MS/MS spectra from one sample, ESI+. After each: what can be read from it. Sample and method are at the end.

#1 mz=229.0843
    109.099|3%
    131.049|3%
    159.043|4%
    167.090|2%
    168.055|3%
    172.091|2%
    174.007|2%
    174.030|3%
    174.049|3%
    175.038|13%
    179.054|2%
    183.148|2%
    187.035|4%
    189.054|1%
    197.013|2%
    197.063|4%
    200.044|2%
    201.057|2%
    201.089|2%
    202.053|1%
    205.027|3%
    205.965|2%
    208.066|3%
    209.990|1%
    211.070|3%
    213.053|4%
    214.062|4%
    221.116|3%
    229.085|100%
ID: Likely formula C14H12O3 ([M+H]+, ion C14H13O3+). RT = 4.0 min

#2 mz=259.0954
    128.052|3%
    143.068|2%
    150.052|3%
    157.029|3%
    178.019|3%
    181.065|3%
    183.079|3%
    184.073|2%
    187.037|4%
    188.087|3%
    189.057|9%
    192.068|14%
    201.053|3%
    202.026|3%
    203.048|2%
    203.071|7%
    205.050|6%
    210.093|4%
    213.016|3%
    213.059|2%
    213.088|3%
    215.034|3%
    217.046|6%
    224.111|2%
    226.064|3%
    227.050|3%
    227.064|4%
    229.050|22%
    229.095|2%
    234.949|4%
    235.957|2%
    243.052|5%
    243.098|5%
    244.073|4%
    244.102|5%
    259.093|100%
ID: The ion is C15H15O4+. RT = 4.0 min

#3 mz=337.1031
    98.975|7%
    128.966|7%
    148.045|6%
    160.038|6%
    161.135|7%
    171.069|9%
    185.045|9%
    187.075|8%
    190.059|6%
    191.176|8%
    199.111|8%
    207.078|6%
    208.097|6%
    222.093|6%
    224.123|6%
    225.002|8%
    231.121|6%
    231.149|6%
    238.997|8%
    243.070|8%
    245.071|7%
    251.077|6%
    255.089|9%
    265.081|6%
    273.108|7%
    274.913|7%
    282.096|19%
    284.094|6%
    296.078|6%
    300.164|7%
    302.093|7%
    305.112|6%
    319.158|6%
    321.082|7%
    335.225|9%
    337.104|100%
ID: Tentative composition C18H18NaO5+. This scan alone may not settle the call. RT = 4.0 min

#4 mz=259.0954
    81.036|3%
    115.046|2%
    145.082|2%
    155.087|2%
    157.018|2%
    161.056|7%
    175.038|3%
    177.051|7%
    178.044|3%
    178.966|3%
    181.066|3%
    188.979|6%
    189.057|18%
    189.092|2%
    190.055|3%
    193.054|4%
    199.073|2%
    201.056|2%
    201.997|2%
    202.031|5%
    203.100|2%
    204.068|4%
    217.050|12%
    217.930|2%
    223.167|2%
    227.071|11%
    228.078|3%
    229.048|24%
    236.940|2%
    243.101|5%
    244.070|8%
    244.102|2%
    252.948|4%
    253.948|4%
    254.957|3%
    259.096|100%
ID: Likely formula C15H14O4 ([M+H]+, ion C15H15O4+). RT = 4.0 min

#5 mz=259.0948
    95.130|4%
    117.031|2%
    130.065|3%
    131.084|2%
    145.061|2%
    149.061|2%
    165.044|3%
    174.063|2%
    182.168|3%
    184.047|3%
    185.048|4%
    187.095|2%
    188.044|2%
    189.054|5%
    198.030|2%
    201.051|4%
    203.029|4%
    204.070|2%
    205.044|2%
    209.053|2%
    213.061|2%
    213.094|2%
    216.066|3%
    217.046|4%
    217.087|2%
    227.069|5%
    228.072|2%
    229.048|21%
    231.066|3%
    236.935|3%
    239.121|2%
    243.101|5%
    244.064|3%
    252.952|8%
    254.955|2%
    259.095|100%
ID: Likely formula C15H14O4 ([M+H]+, ion C15H15O4+). RT = 4.1 min

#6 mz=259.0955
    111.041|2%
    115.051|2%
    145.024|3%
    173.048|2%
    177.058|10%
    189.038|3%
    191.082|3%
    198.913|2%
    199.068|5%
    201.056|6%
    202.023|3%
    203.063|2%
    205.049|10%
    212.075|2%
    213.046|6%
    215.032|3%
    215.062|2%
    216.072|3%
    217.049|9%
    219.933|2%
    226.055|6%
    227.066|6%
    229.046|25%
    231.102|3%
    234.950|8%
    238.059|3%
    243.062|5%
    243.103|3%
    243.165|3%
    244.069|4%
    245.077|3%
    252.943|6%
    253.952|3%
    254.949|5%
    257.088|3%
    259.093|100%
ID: The ion is C15H15O4+. RT = 4.1 min

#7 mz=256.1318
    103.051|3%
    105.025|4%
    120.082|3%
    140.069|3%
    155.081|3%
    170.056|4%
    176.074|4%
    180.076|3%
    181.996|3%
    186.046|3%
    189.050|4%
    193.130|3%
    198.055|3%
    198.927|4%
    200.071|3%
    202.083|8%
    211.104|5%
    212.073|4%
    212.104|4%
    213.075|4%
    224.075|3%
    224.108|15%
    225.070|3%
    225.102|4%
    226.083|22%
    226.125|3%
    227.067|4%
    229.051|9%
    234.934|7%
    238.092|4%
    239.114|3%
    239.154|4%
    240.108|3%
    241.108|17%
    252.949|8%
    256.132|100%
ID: Likely formula C16H17NO2 ([M+H]+, ion C16H18NO2+). RT = 4.1 min

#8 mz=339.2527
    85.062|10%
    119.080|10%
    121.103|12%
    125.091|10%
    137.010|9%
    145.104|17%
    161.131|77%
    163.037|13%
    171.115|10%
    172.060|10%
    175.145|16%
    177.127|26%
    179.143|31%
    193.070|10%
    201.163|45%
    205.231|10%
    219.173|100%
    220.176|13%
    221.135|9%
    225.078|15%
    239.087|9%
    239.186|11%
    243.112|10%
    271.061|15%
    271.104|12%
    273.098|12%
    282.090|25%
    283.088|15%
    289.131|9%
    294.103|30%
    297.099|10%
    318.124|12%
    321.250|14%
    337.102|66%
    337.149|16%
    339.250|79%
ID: Tentative composition C20H35O4+. Much of the strong signal is not assigned to this ion. RT = 4.1 min

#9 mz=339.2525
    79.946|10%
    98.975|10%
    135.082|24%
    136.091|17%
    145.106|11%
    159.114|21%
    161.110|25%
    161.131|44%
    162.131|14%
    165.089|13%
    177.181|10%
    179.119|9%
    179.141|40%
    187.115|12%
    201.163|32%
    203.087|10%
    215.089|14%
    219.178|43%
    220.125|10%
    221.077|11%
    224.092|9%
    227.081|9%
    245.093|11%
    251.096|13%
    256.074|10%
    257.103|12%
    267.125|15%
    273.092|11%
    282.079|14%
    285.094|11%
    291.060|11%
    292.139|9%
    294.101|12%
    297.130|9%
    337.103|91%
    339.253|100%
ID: The ion is C20H35O4+. This scan alone may not settle the call. Much of the strong signal is not assigned to this ion. RT = 4.2 min

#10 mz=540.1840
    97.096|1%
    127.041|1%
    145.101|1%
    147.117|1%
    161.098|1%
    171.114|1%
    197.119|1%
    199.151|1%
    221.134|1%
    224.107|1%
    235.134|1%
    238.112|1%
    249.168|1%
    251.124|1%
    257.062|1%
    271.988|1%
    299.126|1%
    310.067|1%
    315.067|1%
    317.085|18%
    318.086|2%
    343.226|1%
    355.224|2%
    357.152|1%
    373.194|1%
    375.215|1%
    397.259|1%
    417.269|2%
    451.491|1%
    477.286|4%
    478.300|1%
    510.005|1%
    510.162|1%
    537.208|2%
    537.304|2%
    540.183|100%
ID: Fragments with one fitting formula: 147.117 C11H15+, 145.101 C11H13+. RT = 4.2 min

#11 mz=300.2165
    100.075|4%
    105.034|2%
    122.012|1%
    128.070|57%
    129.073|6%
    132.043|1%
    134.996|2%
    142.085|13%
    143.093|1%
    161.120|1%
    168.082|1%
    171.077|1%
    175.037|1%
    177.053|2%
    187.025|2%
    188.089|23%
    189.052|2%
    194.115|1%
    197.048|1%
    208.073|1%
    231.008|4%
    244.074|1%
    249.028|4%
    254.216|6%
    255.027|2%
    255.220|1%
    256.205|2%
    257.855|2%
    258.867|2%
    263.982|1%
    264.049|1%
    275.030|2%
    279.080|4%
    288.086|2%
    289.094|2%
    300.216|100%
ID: Likely formula C16H29NO4 ([M+H]+, ion C16H30NO4+). This scan alone may not settle the call. RT = 4.2 min.
Peaks: 100.075: C5H10NO+; 128.070: C6H10NO2+; 142.085: C7H12NO2+; 300.216: C16H30NO4+ precursor
Structure candidates for C16H29NO4 [M+H]+, most likely first: 4-(2-ethylhexoxy)-4-oxo-2-pyrrolidin-1-ylbutanoic acid, CCCCC(CC)COC(=O)CC(C(=O)O)N1CCCC1: 7%; 4-octan-3-yloxy-4-oxo-3-pyrrolidin-1-ylbutanoic acid, CCCCCC(CC)OC(=O)C(CC(=O)O)N1CCCC1: 6%; none of these: 87%

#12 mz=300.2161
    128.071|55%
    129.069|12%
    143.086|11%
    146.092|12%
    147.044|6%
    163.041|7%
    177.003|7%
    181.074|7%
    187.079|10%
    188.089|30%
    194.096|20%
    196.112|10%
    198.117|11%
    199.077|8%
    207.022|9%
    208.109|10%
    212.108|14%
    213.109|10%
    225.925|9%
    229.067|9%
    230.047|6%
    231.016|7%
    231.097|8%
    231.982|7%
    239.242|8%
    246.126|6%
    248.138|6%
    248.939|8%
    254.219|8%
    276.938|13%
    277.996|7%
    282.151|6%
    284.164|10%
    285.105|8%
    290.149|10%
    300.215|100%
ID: Tentative composition C16H30NO4+. This scan alone may not settle the call. RT = 4.2 min

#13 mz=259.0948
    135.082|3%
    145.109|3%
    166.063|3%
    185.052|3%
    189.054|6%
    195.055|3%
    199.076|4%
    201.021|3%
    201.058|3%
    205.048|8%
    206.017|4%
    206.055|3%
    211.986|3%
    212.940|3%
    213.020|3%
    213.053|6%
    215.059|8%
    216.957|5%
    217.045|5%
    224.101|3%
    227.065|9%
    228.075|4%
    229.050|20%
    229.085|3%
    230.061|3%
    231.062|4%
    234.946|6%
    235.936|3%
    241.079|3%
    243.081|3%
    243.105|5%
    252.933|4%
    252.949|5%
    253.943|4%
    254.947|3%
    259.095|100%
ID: Likely formula C15H14O4 ([M+H]+, ion C15H15O4+). RT = 4.2 min

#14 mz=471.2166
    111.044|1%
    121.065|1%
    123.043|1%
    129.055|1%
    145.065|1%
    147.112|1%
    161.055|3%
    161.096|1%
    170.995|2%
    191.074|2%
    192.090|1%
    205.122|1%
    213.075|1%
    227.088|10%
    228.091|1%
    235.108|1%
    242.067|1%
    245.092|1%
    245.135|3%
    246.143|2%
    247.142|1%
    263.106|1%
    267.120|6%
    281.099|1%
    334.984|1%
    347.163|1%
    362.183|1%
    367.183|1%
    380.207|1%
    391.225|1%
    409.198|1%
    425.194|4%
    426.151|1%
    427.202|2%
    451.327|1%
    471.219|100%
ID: Tentative composition C21H36NaO10+. This scan alone may not settle the call. RT = 4.2 min.
Peaks: 111.044: C6H7O2+; 121.065: C8H9O+; 123.043: C7H7O2+; 129.055: C6H9O3+; 161.055: C8H10NaO2+; 161.096: C11H13O+; 205.122: C13H17O2+; 213.075: C10H13O5+; 227.088: C9H16NaO5+; 245.135: C10H22NaO5+; 263.106: C9H20NaO7+; 281.099: C12H18NaO6+; 347.163: C14H28NaO8+; 471.219: C21H36NaO10+ precursor

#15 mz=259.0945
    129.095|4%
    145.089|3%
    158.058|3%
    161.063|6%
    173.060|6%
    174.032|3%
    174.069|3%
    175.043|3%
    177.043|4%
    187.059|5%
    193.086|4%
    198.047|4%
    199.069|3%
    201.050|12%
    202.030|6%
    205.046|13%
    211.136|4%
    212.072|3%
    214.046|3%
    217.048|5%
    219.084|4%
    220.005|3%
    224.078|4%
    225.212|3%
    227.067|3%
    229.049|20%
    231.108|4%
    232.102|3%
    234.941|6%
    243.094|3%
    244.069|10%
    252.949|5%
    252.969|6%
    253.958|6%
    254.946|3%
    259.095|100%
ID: Tentative composition C15H15O4+. RT = 4.2 min

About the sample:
Sample origin: Citrus sinensis
MS platform: maXis 4G
Preparation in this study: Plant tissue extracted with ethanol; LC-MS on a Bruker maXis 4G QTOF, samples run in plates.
Health: Sick
Hlb disease rating: 3
Strain: Parson Brown
Genotype: rootstock: Sour Orange
Material: Roots
Title: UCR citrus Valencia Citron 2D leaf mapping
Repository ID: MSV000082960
